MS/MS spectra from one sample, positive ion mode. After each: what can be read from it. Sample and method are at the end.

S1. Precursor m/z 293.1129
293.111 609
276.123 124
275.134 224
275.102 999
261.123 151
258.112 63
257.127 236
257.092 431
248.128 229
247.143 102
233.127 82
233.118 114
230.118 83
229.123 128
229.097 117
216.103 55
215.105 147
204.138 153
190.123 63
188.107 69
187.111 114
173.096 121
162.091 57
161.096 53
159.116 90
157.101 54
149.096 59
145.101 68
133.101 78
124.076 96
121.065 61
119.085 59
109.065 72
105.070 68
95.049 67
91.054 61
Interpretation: Neutral losses: H2O to 275.102, 2 H2O to 257.092, CH2O2 + H2O to 229.097. Tentative formulas, best first: C14H17N2O5+ (score 0.92, explains 57%). If right, neutral C14H16N2O5, [M+H]+. Under C14H17N2O5+: main product ions: 275.102 C14H15N2O4+, 257.092 C14H13N2O3+, 229.097 C13H13N2O2+, 216.103 C13H14NO2+, 190.123 C12H16NO+, 188.107 C12H14NO+, 187.111 C13H15O+, 173.096 C12H13O+, 162.091 C10H12NO+, 161.096 C11H13O+, 159.116 C12H15+, 157.101 C12H13+, 149.096 C10H13O+, 124.076 C7H10NO+, 121.065 C8H9O+, 119.085 C9H11+, 109.065 C7H9O+, 105.070 C8H9+, 95.049 C6H7O+, 91.054 C7H7+. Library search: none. Observed at 4.8 min.

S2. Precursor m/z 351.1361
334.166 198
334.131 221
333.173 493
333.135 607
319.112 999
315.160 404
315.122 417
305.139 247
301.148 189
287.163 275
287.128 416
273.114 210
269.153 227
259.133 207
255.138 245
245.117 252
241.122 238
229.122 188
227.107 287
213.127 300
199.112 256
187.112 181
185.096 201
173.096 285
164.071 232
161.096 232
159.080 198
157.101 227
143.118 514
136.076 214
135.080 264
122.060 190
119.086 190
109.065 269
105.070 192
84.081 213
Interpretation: Neutral losses: HCl to 315.160. Low-mass fragments fit 157.101 C12H13+, 143.118 C7H15N2O+, 136.076 C8H10NO+, 119.086 C9H11+, 109.065 C7H9O+, 105.070 C8H9+, 84.081 C5H10N+. No confident formula. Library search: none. Observed at 4.9 min.

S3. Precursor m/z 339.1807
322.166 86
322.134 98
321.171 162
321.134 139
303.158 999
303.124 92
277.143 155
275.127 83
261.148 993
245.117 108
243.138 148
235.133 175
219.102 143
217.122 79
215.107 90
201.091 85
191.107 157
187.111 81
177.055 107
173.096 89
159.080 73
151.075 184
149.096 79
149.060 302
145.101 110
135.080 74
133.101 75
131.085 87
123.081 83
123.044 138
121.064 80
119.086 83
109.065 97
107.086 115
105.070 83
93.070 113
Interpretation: Likely formula C18H26O6 ([M+H]+, ion C18H27O6+). Observed at 5.0 min.
Annotated peaks: m/z 321.171 C18H25O5+ (loss of H2O); m/z 303.158 C18H23O4+ (loss of 2 H2O); m/z 277.143 C16H21O4+ (loss of C2H6O2); m/z 275.127 C16H19O4+ (loss of C2H8O2); m/z 261.148 C16H21O3+ (loss of C2H6O3); m/z 245.117 C15H17O3+ (loss of C3H10O3); m/z 243.138 C16H19O2+ (loss of C2H8O4); m/z 235.133 C14H19O3+; m/z 219.102 C13H15O3+; m/z 217.122 C14H17O2+; m/z 191.107 C12H15O2+; m/z 187.111 C13H15O+; m/z 177.055 C10H9O3+; m/z 173.096 C12H13O+; m/z 159.080 C11H11O+; m/z 151.075 C9H11O2+; m/z 149.096 C10H13O+; m/z 149.060 C9H9O2+; m/z 131.085 C10H11+; m/z 123.081 C8H11O+; m/z 123.044 C7H7O2+; m/z 121.064 C8H9O+; m/z 119.086 C9H11+; m/z 109.065 C7H9O+; m/z 107.086 C8H11+; m/z 105.070 C8H9+; m/z 93.070 C7H9+

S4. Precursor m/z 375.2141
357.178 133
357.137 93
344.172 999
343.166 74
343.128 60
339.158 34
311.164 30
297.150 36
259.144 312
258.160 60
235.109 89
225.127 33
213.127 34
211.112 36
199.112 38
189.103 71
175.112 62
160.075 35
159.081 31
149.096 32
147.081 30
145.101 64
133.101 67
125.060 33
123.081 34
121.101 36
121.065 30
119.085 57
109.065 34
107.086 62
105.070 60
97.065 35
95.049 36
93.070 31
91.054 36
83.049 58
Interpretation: Neutral losses: CH5N to 344.172. Low-mass fragments fit 119.085 C9H11+, 107.086 C8H11+, 105.070 C8H9+, 83.049 C5H7O+. No confident formula. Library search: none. Observed at 5.0 min.

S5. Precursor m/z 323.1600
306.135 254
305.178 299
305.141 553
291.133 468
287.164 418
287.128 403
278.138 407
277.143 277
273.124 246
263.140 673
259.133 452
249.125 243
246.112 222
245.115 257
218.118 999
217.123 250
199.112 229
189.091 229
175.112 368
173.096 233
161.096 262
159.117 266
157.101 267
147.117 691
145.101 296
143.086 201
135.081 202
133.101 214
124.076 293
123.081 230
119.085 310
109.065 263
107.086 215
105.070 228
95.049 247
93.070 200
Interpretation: Neutral losses: CH4O to 291.133, CH3NO to 278.138, C2H4O2 to 263.140. Tentative formulas, best first: C16H23N2O5+ (score 0.80, explains 75%). If right, neutral C16H22N2O5, [M+H]+. Under C16H23N2O5+: main product ions: 291.133 C15H19N2O4+, 278.138 C15H20NO4+, 273.124 C15H17N2O3+, 263.140 C14H19N2O3+, 246.112 C14H16NO3+, 218.118 C13H16NO2+, 217.123 C14H17O2+, 199.112 C14H15O+, 189.091 C12H13O2+, 175.112 C12H15O+, 173.096 C12H13O+, 161.096 C11H13O+, 159.117 C12H15+, 157.101 C12H13+, 147.117 C11H15+, 143.086 C11H11+, 124.076 C7H10NO+, 123.081 C8H11O+, 119.085 C9H11+, 109.065 C7H9O+, 107.086 C8H11+, 105.070 C8H9+, 95.049 C6H7O+, 93.070 C7H9+. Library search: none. Observed at 5.1 min.

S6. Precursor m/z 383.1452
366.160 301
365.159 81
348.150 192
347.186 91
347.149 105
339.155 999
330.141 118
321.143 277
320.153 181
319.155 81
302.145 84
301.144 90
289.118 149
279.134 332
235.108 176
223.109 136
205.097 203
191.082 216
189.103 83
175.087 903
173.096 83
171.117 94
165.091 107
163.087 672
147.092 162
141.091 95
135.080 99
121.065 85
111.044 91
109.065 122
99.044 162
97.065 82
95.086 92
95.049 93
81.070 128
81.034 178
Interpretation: Neutral losses: CO2 to 339.155. Tentative formulas, best first: C17H23N2O8+ (score 0.54, explains 82%). If right, neutral C17H22N2O8, [M+H]+. Under C17H23N2O8+: fragment formulas: 339.155 C16H23N2O6+, 321.143 C16H21N2O5+, 289.118 C15H17N2O4+, 279.134 C14H19N2O4+, 235.108 C12H15N2O3+, 205.097 C11H13N2O2+, 191.082 C10H11N2O2+, 175.087 C10H11N2O+, 173.096 C12H13O+, 171.117 C13H15+, 163.087 C9H11N2O+, 147.092 C9H11N2+, 141.091 C8H13O2+, 121.065 C8H9O+, 111.044 C6H7O2+, 109.065 C7H9O+, 99.044 C5H7O2+, 97.065 C6H9O+, 95.086 C7H11+, 95.049 C6H7O+, 81.070 C6H9+, 81.034 C5H5O+. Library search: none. Observed at 5.1 min.

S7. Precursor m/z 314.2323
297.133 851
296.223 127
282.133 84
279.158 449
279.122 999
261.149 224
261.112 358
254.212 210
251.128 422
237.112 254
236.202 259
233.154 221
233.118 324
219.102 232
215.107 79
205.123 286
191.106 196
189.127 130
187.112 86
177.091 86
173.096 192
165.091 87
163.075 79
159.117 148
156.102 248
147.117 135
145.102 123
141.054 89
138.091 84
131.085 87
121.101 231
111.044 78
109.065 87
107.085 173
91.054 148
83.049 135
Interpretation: Ion formula probably C17H32NO4+. Observed at 5.1 min.

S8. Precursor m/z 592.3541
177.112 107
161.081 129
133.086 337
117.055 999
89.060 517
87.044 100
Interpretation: Likely COC(=O)COCCOCCOCCOCCOCCOCCOCCOCCOCCOCCOCCO (C25H50O14, [M+NH4]+). Class: Carboxylic acids and derivatives. Observed at 5.1 min.
Candidates for C25H50O14 [M+NH4]+, with the chance of each: COC(=O)COCCOCCOCCOCCOCCOCCOCCOCCOCCOCCOCCO, p=0.74; other, p=0.26
Annotated peaks: m/z 177.112 C8H17O4+ (*CCOCCOCCOCCO); m/z 161.081 C7H13O4+; m/z 117.055 C5H9O3+; m/z 89.060 C4H9O2+ (*CCOCCO); m/z 87.044 C4H7O2+

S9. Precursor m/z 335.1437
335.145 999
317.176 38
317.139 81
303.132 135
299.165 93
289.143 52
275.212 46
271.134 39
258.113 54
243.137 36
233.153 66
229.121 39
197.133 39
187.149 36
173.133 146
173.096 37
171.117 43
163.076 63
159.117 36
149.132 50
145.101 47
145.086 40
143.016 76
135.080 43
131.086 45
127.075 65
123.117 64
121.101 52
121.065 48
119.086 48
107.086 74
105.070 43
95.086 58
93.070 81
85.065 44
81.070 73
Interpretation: Low-mass fragments fit 173.133 C13H17+, 171.117 C13H15+, 159.117 C12H15+, 149.132 C11H17+, 131.086 C10H11+, 127.075 C7H11O2+, 123.117 C9H15+, 121.065 C8H9O+, 119.086 C9H11+, 107.086 C8H11+, 105.070 C8H9+, 95.086 C7H11+, 93.070 C7H9+, 85.065 C5H9O+, 81.070 C6H9+. No confident formula. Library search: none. Observed at 5.2 min.

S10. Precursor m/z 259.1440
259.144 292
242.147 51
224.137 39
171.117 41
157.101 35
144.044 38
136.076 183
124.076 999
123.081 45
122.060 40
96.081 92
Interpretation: Ion formula probably C15H19N2O2+. Observed at 5.2 min.
Annotated peaks: m/z 259.144 C15H19N2O2+ precursor; m/z 171.117 C13H15+ (loss of C2H4N2O2); m/z 136.076 C8H10NO+; m/z 124.076 C7H10NO+; m/z 123.081 C8H11O+; m/z 122.060 C7H8NO+; m/z 96.081 C6H10N+

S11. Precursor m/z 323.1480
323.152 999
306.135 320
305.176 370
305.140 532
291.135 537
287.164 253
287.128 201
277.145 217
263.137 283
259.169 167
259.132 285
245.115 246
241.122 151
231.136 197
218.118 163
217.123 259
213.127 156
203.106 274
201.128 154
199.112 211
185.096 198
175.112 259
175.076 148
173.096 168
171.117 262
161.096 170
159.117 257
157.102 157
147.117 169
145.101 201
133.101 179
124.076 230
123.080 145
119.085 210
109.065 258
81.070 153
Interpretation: Neutral losses: CH2O2 + H2O to 259.132, C6H10O5 to 161.096, C6H8O6 to 147.117. Low-mass fragments fit 171.117 C13H15+, 159.117 C12H15+, 157.102 C12H13+, 147.117 C11H15+, 124.076 C7H10NO+, 123.080 C8H11O+, 119.085 C9H11+, 109.065 C7H9O+, 81.070 C6H9+. No confident formula. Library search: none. Observed at 5.2 min.

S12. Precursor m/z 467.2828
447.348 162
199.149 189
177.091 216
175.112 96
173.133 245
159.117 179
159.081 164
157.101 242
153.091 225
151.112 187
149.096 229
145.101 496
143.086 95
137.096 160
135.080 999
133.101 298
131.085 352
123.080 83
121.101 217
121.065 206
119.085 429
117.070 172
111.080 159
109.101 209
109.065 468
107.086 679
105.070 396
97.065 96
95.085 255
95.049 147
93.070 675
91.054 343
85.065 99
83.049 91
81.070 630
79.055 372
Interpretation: Low-mass fragments fit 173.133 C13H17+, 159.117 C12H15+, 157.101 C12H13+, 151.112 C10H15O+, 143.086 C11H11+, 137.096 C9H13O+, 131.085 C10H11+, 119.085 C9H11+, 117.070 C9H9+, 109.101 C8H13+, 109.065 C7H9O+, 107.086 C8H11+, 105.070 C8H9+, 97.065 C6H9O+, 95.085 C7H11+, 95.049 C6H7O+, 93.070 C7H9+, 91.054 C7H7+, 85.065 C5H9O+, 83.049 C5H7O+, 81.070 C6H9+, 79.055 C6H7+. Tentative formulas, best first: C26H43O5S+ (score 0.47, explains 100%); C22H43O10+ (score 0.10, explains 100%). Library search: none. Observed at 5.3 min.

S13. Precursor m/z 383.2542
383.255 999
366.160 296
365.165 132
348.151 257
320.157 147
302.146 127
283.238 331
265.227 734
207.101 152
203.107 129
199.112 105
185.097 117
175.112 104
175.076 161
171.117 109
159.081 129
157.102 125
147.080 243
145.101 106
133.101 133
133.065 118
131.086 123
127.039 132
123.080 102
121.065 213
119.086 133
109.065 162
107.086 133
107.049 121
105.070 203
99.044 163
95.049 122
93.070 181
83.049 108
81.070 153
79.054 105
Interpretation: Likely formula C20H34N2O5 ([M+H]+, ion C20H35N2O5+). This scan alone may not settle the call. Observed at 5.3 min.
Annotated peaks: m/z 383.255 C20H35N2O5+ precursor; m/z 283.238 C16H31N2O2+; m/z 265.227 C16H29N2O+; m/z 207.101 C12H15O3+; m/z 203.107 C13H15O2+; m/z 199.112 C14H15O+; m/z 185.097 C13H13O+; m/z 175.112 C12H15O+; m/z 175.076 C11H11O2+; m/z 171.117 C13H15+; m/z 159.081 C11H11O+; m/z 157.102 C12H13+; m/z 147.080 C10H11O+; m/z 133.065 C9H9O+; m/z 131.086 C10H11+; m/z 127.039 C6H7O3+; m/z 123.080 C8H11O+; m/z 121.065 C8H9O+; m/z 119.086 C9H11+; m/z 109.065 C7H9O+; m/z 107.086 C8H11+; m/z 107.049 C7H7O+; m/z 105.070 C8H9+; m/z 99.044 C5H7O2+; m/z 95.049 C6H7O+; m/z 93.070 C7H9+; m/z 83.049 C5H7O+; m/z 81.070 C6H9+; m/z 79.054 C6H7+

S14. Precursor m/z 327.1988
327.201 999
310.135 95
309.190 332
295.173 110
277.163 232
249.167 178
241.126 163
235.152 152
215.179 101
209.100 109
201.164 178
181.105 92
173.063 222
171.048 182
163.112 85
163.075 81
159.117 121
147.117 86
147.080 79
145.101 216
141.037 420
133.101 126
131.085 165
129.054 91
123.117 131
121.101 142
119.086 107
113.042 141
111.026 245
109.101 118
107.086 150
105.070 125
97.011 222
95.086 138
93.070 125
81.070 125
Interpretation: Neutral losses: CH4O to 295.173. Low-mass fragments fit 147.117 C11H15+, 123.117 C9H15+, 119.086 C9H11+, 109.101 C8H13+, 107.086 C8H11+, 105.070 C8H9+, 95.086 C7H11+, 93.070 C7H9+, 81.070 C6H9+. No confident formula. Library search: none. Observed at 5.3 min.

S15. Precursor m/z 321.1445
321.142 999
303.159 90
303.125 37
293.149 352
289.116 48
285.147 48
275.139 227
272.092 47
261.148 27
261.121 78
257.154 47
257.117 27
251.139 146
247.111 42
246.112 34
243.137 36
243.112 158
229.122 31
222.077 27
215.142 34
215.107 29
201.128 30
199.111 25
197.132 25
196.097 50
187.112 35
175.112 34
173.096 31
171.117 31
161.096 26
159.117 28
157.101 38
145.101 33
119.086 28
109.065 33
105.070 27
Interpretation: Neutral losses: CO to 293.149, CH2O2 to 275.139. Tentative formulas, best first: C16H21N2O5+ (score 0.81, explains 69%). If right, neutral C16H20N2O5, [M+H]+. Under C16H21N2O5+: main product ions: 293.149 C15H21N2O4+, 275.139 C15H19N2O3+, 272.092 C15H14NO4+, 251.139 C13H19N2O3+, 246.112 C14H16NO3+, 243.112 C14H15N2O2+, 229.122 C15H17O2+, 222.077 C11H12NO4+, 215.142 C15H19O+, 215.107 C14H15O2+, 201.128 C14H17O+, 199.111 C14H15O+, 197.132 C15H17+, 196.097 C10H14NO3+, 187.112 C13H15O+, 175.112 C12H15O+, 173.096 C12H13O+, 171.117 C13H15+, 161.096 C11H13O+, 159.117 C12H15+, 157.101 C12H13+, 119.086 C9H11+, 109.065 C7H9O+, 105.070 C8H9+. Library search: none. Observed at 5.5 min.

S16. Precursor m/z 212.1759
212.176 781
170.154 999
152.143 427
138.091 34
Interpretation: Likely formula C11H21N3O ([M+H]+, ion C11H22N3O+). Observed at 5.5 min.
Annotated peaks: m/z 212.176 C11H22N3O+ precursor; m/z 170.154 C10H20NO+ (loss of CH2N2); m/z 152.143 C10H18N+ (loss of CH4N2O)

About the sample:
Source given for the study: environmental samples
Instrument: Q Exactive
Study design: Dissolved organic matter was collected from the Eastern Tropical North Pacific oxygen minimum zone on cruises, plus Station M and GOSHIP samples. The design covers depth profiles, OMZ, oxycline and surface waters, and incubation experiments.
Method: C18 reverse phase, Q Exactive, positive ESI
Extract: solid phase extraction (PPL), methanol
Material: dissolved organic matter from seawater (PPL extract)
Study: Lab ETNP 2017 and 2018
